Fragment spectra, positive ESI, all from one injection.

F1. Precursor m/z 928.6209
117.0911  0.07 "C6H13O2+"; 121.0648  0.41 "C8H9O+"; 131.0703  0.07 "C6H11O3+"; 133.0859  0.80 "C6H13O3+"; 135.0803  0.07 "C9H11O+"; 147.0804  0.34 "C10H11O+"; 149.0960  0.15 "C10H13O+"; 163.1116  0.07 "C11H15O+"; 165.0909  0.20 "C10H13O2+"; 177.1122  0.11 "C8H17O4+";
177.1271  0.07 "C12H17O+"; 233.1897  1.00 "C16H25O+"; 259.2057  0.06 "C18H27O+"; 277.2162  0.61 "C18H29O2+"
-> Likely formula C46H86O17 ([M+NH4]+, ion C46H90NO17+). (p = 0.75). Retention 12.9 min.
Possible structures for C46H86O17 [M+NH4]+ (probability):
CC(C)(C)CC(C)(C)c1ccc(OCCOCCOCCOCCOCCOCCOCCOCCOCCOCCOCCOCCOCCOCCOCCOCCO)cc1, p=0.27
CCCCCCCCc1ccc(OCCOCCOCCOCCOCCOCCOCCOCCOCCOCCOCCOCCOCCOCCOCCOCCO)cc1, p=0.13
not listed, p=0.60

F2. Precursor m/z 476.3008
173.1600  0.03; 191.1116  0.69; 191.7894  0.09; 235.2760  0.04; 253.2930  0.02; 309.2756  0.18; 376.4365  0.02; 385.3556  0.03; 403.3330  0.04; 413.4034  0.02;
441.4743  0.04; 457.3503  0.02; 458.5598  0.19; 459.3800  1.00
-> The ion is C27H42NO6+. This scan alone may not settle the call. Much of the strong signal is not assigned to this ion. Retention 13.2 min.

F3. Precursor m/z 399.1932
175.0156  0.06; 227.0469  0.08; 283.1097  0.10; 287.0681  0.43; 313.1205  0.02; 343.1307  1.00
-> Precursor loses C4H8 to 343.1307. Candidate ion formulas, none certain: C20H32O6P+, score 0.33. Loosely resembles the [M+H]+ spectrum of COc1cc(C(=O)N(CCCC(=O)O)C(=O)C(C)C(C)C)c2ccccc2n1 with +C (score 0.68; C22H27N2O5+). Retention 12.7 min.

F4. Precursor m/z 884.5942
117.0909  0.05 "C6H13O2+"; 121.0648  0.20 "C8H9O+"; 131.0703  0.12 "C6H11O3+"; 133.0859  1.00 "C6H13O3+"; 147.0804  0.20 "C10H11O+"; 149.0961  0.08 "C10H13O+"; 165.0909  0.18 "C10H13O2+"; 175.0963  0.07 "C8H15O4+"; 177.1120  0.22 "C8H17O4+"; 191.1066  0.06 "C12H15O2+";
209.1167  0.06 "C12H17O3+"; 233.1898  0.64 "C16H25O+"; 259.2058  0.08 "C18H27O+"; 277.2163  0.78 "C18H29O2+"
-> Likely formula C44H82O16 ([M+NH4]+, ion C44H86NO16+). (p = 0.72). Retention 13.0 min.
Possible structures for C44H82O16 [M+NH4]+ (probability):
CC(C)(C)CC(C)(C)c1ccc(OCCOCCOCCOCCOCCOCCOCCOCCOCCOCCOCCOCCOCCOCCOCCO)cc1, p=0.42
CCCCCCCCc1ccc(OCCOCCOCCOCCOCCOCCOCCOCCOCCOCCOCCOCCOCCOCCOCCO)cc1, p=0.12
not listed, p=0.46

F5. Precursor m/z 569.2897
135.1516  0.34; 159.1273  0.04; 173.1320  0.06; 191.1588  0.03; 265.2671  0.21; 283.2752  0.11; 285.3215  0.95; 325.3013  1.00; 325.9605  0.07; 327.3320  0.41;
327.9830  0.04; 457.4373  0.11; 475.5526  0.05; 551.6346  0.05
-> Best ion formula, uncertain: C36H41O6+. This scan alone may not settle the call. Much of the strong signal is not assigned to this ion. Retention 13.4 min.

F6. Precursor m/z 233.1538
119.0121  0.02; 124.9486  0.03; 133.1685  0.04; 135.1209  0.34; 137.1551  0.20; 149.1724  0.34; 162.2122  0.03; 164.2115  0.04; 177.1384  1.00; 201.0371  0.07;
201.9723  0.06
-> Best ion formula, uncertain: C15H21O2+. This scan alone may not settle the call. Much of the strong signal is not assigned to this ion. Retention 12.9 min.

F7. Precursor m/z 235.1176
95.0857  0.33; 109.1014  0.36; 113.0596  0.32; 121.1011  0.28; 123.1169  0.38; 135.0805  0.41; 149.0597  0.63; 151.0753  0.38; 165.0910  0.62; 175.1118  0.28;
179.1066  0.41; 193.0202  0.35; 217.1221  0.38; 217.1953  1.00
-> By mass alone: 95.0857 C7H11+. Retention 12.6 min.

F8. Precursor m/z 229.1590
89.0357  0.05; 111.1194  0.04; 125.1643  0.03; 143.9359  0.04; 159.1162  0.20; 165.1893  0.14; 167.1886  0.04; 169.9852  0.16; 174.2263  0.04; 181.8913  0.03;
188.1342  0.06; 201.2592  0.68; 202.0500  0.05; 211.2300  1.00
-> The ion is C16H21O+. This scan alone may not settle the call. Much of the strong signal is not assigned to this ion. Retention 13.0 min.

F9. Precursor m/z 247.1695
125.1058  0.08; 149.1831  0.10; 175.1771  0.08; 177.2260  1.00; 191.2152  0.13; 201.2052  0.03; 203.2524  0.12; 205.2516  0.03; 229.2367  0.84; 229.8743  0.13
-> The ion is C16H23O2+. This scan alone may not settle the call. Much of the strong signal is not assigned to this ion. Retention 12.9 min.

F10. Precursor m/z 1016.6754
117.0908  0.10 "C6H13O2+"; 121.0648  0.24 "C8H9O+"; 131.0702  0.16 "C6H11O3+"; 133.0859  1.00 "C6H13O3+"; 147.0804  0.21 "C10H11O+"; 149.0957  0.09 "C10H13O+"; 165.0907  0.18 "C10H13O2+"; 175.0967  0.07 "C8H15O4+"; 177.1119  0.18 "C8H17O4+"; 191.1064  0.06 "C12H15O2+";
209.1169  0.05 "C12H17O3+"; 233.1897  0.67 "C16H25O+"; 259.2058  0.08 "C18H27O+"; 277.2161  0.75 "C18H29O2+"
-> Likely formula C50H94O19 ([M+NH4]+, ion C50H98NO19+). (p = 0.73). Retention 12.7 min.
Possible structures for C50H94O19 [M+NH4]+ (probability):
CC(C)(C)CC(C)(C)c1ccc(OCCOCCOCCOCCOCCOCCOCCOCCOCCOCCOCCOCCOCCOCCOCCOCCOCCOCCO)cc1, p=0.30
CCCCCCCCc1ccc(OCCOCCOCCOCCOCCOCCOCCOCCOCCOCCOCCOCCOCCOCCOCCOCCOCCOCCO)cc1, p=0.28
not listed, p=0.42

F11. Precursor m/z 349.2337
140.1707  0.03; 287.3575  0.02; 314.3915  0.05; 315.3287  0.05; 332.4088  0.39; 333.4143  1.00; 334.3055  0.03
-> Best ion formula, uncertain: C19H34NaO4+. Another ion of the same compound would help confirm this. Much of the strong signal is not assigned to this ion. Retention 12.5 min.

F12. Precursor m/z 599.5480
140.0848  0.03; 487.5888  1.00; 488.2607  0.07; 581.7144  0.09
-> The ion is C35H67N8+. This scan alone may not settle the call. Much of the strong signal is not assigned to this ion. Retention 12.4 min.

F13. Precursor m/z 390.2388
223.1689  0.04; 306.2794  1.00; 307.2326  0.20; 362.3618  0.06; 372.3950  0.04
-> Best ion formula, uncertain: C21H32N3O4+. This scan alone may not settle the call. Much of the strong signal is not assigned to this ion. Retention 12.6 min.

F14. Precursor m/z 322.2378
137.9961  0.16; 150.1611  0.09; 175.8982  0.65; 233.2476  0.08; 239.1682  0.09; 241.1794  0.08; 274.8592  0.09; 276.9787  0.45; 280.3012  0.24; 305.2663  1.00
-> Best ion formula, uncertain: C19H32NO3+. Much of the strong signal is not assigned to this ion. Retention 12.6 min.

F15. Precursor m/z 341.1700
149.0597  0.19 "C9H9O2+"; 219.1015  1.00 "C13H15O3+"; 323.1641  0.03
-> Best ion formula, uncertain: C16H25N2O6+. (p = 0.61). Retention 12.5 min.

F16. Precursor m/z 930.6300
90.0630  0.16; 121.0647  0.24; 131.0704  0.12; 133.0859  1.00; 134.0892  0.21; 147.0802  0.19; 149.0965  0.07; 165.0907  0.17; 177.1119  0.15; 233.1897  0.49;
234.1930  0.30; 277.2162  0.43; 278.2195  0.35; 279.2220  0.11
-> Best ion formula, uncertain: C46H90NO17+. What was isolated is the M+2 isotope of that ion. (p = 0.56). Retention 13.1 min.

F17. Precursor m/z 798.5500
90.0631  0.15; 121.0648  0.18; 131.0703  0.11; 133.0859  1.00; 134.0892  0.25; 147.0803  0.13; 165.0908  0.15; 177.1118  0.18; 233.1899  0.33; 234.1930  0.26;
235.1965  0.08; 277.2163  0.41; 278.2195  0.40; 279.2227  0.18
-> Best ion formula, uncertain: C40H78NO14+. What was isolated is the M+2 isotope of that ion. (p = 0.53). Retention 13.4 min.

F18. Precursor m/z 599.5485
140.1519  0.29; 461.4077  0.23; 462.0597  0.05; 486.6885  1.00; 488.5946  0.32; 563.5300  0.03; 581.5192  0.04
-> Reads as inorganic or metal-containing ion. This scan alone may not settle the call. (p = 0.78). Retention 13.4 min.

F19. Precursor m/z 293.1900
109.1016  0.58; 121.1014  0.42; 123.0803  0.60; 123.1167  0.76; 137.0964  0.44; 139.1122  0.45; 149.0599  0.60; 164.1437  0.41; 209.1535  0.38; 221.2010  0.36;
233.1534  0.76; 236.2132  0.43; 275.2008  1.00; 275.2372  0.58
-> By mass alone: 123.1167 C9H15+, 121.1014 C9H13+, 109.1016 C8H13+. Retention 12.6 min.

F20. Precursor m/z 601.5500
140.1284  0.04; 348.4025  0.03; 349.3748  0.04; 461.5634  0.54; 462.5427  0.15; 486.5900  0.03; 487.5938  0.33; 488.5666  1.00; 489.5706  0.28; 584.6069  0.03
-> Reads as inorganic or metal-containing ion. This scan alone may not settle the call. (p = 0.78). Retention 13.1 min.

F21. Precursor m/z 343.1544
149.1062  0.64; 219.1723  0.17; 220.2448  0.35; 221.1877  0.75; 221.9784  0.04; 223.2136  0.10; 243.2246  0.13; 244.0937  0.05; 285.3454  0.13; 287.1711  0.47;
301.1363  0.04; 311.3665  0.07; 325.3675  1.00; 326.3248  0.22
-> Best ion formula, uncertain: C20H23O5+. This scan alone may not settle the call. Much of the strong signal is not assigned to this ion. Retention 12.5 min.

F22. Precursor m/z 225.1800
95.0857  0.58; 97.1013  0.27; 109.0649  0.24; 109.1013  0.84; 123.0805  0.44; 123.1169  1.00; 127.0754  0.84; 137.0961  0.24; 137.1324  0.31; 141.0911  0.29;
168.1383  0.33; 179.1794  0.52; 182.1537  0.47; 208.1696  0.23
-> No annotation. Retention 13.5 min.

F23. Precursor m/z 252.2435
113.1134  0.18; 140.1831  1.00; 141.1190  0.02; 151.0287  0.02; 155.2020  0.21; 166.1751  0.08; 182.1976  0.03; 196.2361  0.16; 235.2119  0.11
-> The ion is C15H30N3+. This scan alone may not settle the call. Much of the strong signal is not assigned to this ion. Retention 12.4 min.

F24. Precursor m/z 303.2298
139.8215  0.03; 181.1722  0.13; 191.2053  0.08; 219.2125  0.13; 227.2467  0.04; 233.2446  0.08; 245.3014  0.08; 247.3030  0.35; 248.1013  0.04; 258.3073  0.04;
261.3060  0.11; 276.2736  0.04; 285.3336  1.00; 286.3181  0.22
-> Best ion formula, uncertain: C18H32NaO2+. Another ion of the same compound would help confirm this. Much of the strong signal is not assigned to this ion. Retention 12.5 min.

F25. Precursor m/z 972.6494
117.0911  0.07 "C6H13O2+"; 121.0648  0.44 "C8H9O+"; 131.0704  0.08 "C6H11O3+"; 133.0860  0.74 "C6H13O3+"; 135.0806  0.07 "C9H11O+"; 147.0804  0.34 "C10H11O+"; 149.0961  0.15 "C10H13O+"; 163.1115  0.06 "C11H15O+"; 165.0909  0.17 "C10H13O2+"; 177.1123  0.09 "C8H17O4+";
177.1272  0.07 "C12H17O+"; 233.1899  1.00 "C16H25O+"; 259.2051  0.06 "C18H27O+"; 277.2163  0.55 "C18H29O2+"
-> Likely formula C48H90O18 ([M+NH4]+, ion C48H94NO18+). (p = 0.70). Retention 12.8 min.
Possible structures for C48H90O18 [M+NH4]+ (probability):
CC(C)(C)CC(C)(C)c1ccc(OCCOCCOCCOCCOCCOCCOCCOCCOCCOCCOCCOCCOCCOCCOCCOCCOCCO)cc1, p=0.20
CCCCCCCCc1ccc(OCCOCCOCCOCCOCCOCCOCCOCCOCCOCCOCCOCCOCCOCCOCCOCCOCCO)cc1, p=0.18
not listed, p=0.62

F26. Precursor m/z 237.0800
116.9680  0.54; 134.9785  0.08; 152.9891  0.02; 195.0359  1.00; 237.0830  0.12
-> Probably not a sample metabolite as such: calcium adduct ion, CaC8H21O3S+. (p = 0.93). Retention 12.6 min.

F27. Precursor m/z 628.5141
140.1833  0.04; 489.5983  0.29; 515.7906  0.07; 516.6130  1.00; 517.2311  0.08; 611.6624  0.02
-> Reads as inorganic or metal-containing ion. This scan alone may not settle the call. (p = 0.77). Retention 12.7 min.

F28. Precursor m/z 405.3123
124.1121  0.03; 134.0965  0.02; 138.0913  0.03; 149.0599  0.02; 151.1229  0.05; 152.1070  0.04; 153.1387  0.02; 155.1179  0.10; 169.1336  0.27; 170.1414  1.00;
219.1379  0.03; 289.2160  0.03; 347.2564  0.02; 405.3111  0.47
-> Candidate ion formulas, none certain: C24H41N2O3+, score 0.21. Retention 12.6 min.

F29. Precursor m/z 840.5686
121.0648  0.21 "C8H9O+"; 131.0703  0.11 "C6H11O3+"; 133.0859  1.00 "C6H13O3+"; 147.0804  0.19 "C10H11O+"; 149.0960  0.08 "C10H13O+"; 165.0909  0.20 "C10H13O2+"; 175.0965  0.07 "C8H15O4+"; 177.1120  0.22 "C8H17O4+"; 191.1065  0.06 "C12H15O2+"; 209.1170  0.06 "C12H17O3+";
233.1898  0.60 "C16H25O+"; 259.2057  0.09 "C18H27O+"; 277.2163  0.81 "C18H29O2+"; 321.2419  0.05 "C20H33O3+"
-> Likely formula C42H78O15 ([M+NH4]+, ion C42H82NO15+). (p = 0.90). Retention 13.1 min.
Possible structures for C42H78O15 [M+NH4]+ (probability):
Triton X-100.14, CC(C)(C)CC(C)(C)c1ccc(OCCOCCOCCOCCOCCOCCOCCOCCOCCOCCOCCOCCOCCOCCO)cc1, p=0.45
CCCCCCCCc1ccc(OCCOCCOCCOCCOCCOCCOCCOCCOCCOCCOCCOCCOCCOCCO)cc1, p=0.15
not listed, p=0.40

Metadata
Organism: Homo sapiens
Acquired on: LTQ Orbitrap Velos
Preparation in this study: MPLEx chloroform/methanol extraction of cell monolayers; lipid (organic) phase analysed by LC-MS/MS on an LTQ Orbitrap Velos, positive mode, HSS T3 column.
Treatment: mock infection
Method: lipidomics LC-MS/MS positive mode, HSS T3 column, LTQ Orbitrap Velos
Time: 24 h
Material: primary human airway epithelial cells
Study: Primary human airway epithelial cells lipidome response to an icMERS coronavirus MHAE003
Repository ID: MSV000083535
